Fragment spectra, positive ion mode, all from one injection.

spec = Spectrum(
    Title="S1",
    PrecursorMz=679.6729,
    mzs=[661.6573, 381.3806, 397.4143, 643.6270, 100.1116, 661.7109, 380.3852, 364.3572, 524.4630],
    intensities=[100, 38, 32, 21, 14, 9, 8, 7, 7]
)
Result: C43H87N2O3+; most likely C43H86N2O3 as [M+H]+. No structure assigned. (p = 0.76). tR 643 s.
Candidates for C43H86N2O3 [M+H]+, with the chance of each: CCCCCCCCCCCCCCCCCCC(=O)NCCCCCCNC(=O)CCCCCCCCCCC(O)CCCCCC (in silico) (0.10); none of these (0.90)
Peak formulas, by exact mass: 100.1116 C6H14N+; 364.3572 C24H46NO+; 397.4143 C25H53N2O+; 661.6573 C43H85N2O2+ (loss of H2O)

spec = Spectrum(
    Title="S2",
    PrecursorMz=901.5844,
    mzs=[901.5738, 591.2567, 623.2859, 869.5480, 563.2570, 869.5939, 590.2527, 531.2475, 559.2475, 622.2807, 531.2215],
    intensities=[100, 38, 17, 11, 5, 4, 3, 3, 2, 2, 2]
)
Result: Tentative composition C56H77N4O6+. Class: Tetrapyrroles and derivatives. (p = 0.68). tR 720 s.
Peak formulas, by exact mass: 531.2475 C31H35N2O6+; 559.2475 C37H35O5+; 563.2570 C35H35N2O5+; 590.2527 C37H36NO6+; 591.2567 C35H35N4O5+; 623.2859 C36H39N4O6+

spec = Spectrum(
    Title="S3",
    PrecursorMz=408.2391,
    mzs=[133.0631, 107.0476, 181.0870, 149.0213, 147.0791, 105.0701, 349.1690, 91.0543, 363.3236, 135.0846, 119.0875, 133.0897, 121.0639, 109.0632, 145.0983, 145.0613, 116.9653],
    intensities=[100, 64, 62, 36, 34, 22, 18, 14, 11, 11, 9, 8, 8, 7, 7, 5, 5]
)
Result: Ion formula C22H34NO6+; adduct and structure open. This ion alone may not settle the call. Much of the strong signal is not assigned to this ion. tR 710 s.

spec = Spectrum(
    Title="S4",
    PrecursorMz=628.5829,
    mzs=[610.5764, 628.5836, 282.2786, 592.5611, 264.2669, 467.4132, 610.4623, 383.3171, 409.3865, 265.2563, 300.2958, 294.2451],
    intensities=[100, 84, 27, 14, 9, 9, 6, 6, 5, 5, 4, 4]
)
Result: C38H78NO5+; most likely C38H77NO5 as [M+H]+. No structure assigned. A better scan would help confirm this. (p = 0.83). tR 721 s.
Peak formulas, by exact mass: 264.2669 C18H34N+; 282.2786 C18H36NO+; 294.2451 C18H32NO2+; 610.5764 C38H76NO4+ (loss of H2O); 628.5836 precursor

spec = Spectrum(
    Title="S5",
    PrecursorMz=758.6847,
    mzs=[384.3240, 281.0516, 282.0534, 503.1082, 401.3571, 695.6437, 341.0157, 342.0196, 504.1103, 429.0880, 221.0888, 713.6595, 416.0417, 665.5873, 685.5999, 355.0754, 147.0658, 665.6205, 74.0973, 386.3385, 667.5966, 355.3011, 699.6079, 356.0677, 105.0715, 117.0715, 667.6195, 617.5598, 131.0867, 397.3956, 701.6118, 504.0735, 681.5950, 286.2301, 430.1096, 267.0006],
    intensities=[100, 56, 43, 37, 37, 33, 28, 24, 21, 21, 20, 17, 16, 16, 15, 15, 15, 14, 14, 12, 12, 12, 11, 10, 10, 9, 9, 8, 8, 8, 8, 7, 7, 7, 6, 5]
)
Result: Mass differences fit CH3NO to 713.6595, C3H9N to 699.6079. Low-mass fragments fit 131.0867 C10H11+, 74.0973 C4H12N+. No confident formula. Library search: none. tR 702 s.

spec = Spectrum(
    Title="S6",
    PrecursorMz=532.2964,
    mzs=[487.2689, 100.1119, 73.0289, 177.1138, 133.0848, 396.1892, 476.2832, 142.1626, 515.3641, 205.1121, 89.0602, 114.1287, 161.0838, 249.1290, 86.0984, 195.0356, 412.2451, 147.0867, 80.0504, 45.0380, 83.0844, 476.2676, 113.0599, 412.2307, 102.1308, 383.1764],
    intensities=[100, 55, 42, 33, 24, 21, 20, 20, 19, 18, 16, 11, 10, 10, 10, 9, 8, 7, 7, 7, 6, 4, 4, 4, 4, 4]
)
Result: Low-mass fragments fit 114.1287 C7H16N+, 100.1119 C6H14N+, 89.0602 C4H9O2+, 83.0844 C6H11+, 80.0504 C5H6N+, 73.0289 C3H5O2+. Commonly read as 89.0602 (polyethylene glycol unit), though other structures fit. No confident formula. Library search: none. tR 718 s.

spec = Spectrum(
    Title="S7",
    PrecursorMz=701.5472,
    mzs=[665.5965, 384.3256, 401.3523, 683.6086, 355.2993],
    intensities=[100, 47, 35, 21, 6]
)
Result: Tentative composition C42H78KO5+. This ion alone may not settle the call. Much of the strong signal is not assigned to this ion. tR 702 s.

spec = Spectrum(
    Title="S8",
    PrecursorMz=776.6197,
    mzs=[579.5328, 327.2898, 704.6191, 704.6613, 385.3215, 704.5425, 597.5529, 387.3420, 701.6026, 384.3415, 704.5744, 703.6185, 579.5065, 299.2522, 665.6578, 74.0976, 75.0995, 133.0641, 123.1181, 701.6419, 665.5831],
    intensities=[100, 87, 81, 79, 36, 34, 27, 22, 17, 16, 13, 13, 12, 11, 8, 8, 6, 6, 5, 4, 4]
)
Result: Low-mass fragments fit 123.1181 C9H15+, 74.0976 C4H12N+. No confident formula. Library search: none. tR 708 s.

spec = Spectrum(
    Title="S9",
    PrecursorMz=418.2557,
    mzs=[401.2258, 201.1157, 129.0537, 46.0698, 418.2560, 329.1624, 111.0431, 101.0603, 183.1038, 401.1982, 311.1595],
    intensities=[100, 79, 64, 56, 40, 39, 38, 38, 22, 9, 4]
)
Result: Tentative formulas, best first: C19H36N3O7+ (score 0.61, explains 81%). Under C19H36N3O7+: fragment formulas: 401.2258 C19H33N2O7+, 329.1624 C16H25O7+, 183.1038 C10H15O3+, 101.0603 C5H9O2+. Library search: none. tR 722 s.

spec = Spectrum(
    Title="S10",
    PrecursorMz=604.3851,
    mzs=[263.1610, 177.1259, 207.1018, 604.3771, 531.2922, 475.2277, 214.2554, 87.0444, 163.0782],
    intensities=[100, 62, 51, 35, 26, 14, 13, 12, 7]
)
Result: Tentative composition C34H54NO8+. The call may need more than this one scan. tR 710 s.

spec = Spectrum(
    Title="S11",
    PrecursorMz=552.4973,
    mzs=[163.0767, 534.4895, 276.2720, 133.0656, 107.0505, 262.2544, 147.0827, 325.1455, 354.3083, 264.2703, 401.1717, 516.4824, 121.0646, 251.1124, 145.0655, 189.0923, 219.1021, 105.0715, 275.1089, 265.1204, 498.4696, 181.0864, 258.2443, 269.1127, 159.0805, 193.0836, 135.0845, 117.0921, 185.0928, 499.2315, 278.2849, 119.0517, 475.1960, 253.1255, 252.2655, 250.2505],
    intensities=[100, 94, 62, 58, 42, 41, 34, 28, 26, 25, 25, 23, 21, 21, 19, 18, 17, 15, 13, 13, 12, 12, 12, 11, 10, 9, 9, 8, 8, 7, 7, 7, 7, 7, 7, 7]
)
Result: Tentative composition C34H66NO4+. (p = 0.60). tR 642 s.
Peak formulas, by exact mass: 105.0715 C8H9+; 107.0505 C7H7O+; 117.0921 C6H13O2+; 121.0646 C8H9O+; 133.0656 C9H9O+; 145.0655 C10H9O+; 159.0805 C11H11O+; 163.0767 C10H11O2+; 181.0864 C10H13O3+; 189.0923 C12H13O2+; 258.2443 C15H32NO2+; 262.2544 C18H32N+; 264.2703 C18H34N+; 278.2849 C19H36N+; 498.4696 C34H60NO+ (loss of 3 H2O); 516.4824 C34H62NO2+ (loss of 2 H2O); 534.4895 C34H64NO3+ (loss of H2O)

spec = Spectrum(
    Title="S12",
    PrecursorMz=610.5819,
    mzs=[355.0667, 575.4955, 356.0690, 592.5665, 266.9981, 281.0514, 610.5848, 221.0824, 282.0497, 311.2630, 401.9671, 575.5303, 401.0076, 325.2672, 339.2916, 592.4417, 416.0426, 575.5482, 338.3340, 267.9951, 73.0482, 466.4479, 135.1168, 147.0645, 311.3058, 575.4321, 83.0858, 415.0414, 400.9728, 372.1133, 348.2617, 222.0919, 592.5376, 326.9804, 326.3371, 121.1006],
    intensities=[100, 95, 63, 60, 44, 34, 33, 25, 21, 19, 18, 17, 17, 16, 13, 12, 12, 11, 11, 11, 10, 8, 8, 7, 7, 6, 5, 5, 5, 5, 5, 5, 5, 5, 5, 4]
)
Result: Mass differences fit H2O + NH3 to 575.5482. Low-mass fragments fit 83.0858 C6H11+. No confident formula. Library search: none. tR 680 s.

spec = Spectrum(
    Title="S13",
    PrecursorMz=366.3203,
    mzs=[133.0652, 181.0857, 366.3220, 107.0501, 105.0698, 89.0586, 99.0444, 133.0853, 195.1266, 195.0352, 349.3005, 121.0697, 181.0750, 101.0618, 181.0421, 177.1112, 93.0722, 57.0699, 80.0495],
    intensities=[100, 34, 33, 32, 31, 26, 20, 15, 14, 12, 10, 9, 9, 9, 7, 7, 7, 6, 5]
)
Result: Low-mass fragments fit 89.0586 C4H9O2+, 57.0699 C4H9+. Commonly read as 89.0586 (polyethylene glycol unit), though other structures fit. No confident formula. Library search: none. tR 724 s.

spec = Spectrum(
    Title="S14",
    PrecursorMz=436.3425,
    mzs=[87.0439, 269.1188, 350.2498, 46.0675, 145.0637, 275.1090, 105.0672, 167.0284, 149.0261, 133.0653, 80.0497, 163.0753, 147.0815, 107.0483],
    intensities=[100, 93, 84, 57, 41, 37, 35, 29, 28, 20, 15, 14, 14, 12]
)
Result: Low-mass fragments fit 87.0439 C4H7O2+, 80.0497 C5H6N+. No confident formula. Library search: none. tR 668 s.

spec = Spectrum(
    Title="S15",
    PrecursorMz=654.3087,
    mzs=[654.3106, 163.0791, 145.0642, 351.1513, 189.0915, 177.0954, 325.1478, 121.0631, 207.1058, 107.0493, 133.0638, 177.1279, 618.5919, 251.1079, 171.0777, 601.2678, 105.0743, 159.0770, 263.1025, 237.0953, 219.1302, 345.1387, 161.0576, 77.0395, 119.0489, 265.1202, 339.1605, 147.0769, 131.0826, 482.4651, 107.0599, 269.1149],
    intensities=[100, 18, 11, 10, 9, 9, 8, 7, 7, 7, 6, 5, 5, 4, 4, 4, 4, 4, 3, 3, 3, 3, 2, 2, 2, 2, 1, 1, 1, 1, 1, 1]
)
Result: Tentative composition C39H44NO8+. (p = 0.58). tR 710 s.
Peak formulas, by exact mass: 77.0395 C6H5+; 107.0493 C7H7O+; 119.0489 C8H7O+; 133.0638 C9H9O+; 145.0642 C10H9O+; 177.1279 C12H17O+; 189.0915 C12H13O2+; 251.1079 C17H15O2+; 339.1605 C21H23O4+; 654.3106 precursor

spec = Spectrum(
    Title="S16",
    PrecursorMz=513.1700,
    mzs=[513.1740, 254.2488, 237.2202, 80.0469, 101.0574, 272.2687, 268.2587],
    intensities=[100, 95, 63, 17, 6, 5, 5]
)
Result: Ion formula C29H30KO6+; adduct and structure open. This ion alone may not settle the call. tR 666 s.

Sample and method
Source given for the study: unidentified soil organisms
Instrument: TripleTOF 5600
Study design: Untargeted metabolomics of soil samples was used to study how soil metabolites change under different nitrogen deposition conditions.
Method: positive mode, TripleTOF 5600
Material: soil
Study: Nitrogen deposition soil samples
Accession: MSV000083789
